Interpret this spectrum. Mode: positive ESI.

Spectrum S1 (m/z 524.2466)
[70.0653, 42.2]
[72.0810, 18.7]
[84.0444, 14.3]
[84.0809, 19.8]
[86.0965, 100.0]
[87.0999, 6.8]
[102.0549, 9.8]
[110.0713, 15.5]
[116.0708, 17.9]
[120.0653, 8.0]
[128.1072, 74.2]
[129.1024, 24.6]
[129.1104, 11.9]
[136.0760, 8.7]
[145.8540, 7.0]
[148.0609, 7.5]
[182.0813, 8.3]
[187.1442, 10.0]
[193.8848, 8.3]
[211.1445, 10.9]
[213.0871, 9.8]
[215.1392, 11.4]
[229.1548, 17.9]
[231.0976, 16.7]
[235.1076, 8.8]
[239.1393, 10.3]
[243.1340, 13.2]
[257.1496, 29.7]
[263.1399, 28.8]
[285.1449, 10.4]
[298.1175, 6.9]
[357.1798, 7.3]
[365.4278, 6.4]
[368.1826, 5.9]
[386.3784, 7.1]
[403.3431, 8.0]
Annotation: Low-mass fragments fit 148.0609 C5H10NO4+, 136.0760 C8H10NO+, 129.1024 C6H13N2O+, 128.1072 C7H14NO+, 120.0653 C4H10NO3+, 116.0708 C5H10NO2+, 110.0713 C5H8N3+, 102.0549 C4H8NO2+, 86.0965 C5H12N+, 84.0809 C5H10N+, 84.0444 C4H6NO+, 72.0810 C4H10N+, 70.0653 C4H8N+. Often a marker: 110.0713 (histidine immonium), 86.0965 (leucine or isoleucine immonium), 84.0809 (lysine or pipecolate immonium); isomers are possible. No formula scored well. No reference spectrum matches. It comes off at 1.3 min.

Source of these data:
Organism: Paraprevotella clara
Mass spectrometer: Q Exactive
Preparation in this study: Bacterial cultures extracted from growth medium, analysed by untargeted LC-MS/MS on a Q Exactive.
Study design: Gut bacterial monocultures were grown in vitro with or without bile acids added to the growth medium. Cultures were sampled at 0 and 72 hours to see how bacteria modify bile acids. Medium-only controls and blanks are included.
Sample: strain: G000436895 | Paraprevotella clara DSM 19731
Data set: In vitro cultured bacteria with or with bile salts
